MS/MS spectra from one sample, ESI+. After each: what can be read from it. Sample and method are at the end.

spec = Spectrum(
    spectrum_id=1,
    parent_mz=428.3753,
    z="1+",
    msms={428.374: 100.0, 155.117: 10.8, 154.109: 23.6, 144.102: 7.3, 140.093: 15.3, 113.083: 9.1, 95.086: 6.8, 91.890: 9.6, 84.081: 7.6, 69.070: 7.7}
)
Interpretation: By mass alone: 154.109 C6H12N5+, 144.102 C7H14NO2+, 140.093 C5H10N5+, 113.083 C4H9N4+, 95.086 C7H11+, 84.081 C5H10N+, 69.070 C5H9+. Elutes at 5.5 min.

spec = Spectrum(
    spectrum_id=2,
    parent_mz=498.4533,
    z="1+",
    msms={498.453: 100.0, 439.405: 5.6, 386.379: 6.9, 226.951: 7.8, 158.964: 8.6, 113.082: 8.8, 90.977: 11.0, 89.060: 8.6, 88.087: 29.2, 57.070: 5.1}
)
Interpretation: By mass alone: 113.082 C4H9N4+, 89.060 C4H9O2+, 88.087 C3H10N3+, 57.070 C4H9+. Elutes at 6.3 min.

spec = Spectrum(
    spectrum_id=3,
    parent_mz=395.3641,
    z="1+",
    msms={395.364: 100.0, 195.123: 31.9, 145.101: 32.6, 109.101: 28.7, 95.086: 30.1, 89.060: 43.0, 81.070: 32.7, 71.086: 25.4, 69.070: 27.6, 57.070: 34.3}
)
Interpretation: By mass alone: 145.101 C11H13+, 109.101 C8H13+, 95.086 C7H11+, 89.060 C4H9O2+, 81.070 C6H9+, 71.086 C5H11+, 69.070 C5H9+, 57.070 C4H9+. Elutes at 6.7 min.

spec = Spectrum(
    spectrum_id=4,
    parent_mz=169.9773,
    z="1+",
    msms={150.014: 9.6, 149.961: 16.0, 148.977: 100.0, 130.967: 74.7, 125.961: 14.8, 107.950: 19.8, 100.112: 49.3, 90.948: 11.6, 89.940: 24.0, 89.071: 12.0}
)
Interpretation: Probably not a sample metabolite as such: iron adduct ion, FeC4H6N2O2+. Elutes at 10.0 min.

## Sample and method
Organism or sample type: Homo sapiens
Instrument: Q Exactive
Run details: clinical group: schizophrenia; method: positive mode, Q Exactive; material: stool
Title: Schizophrenia and aging study
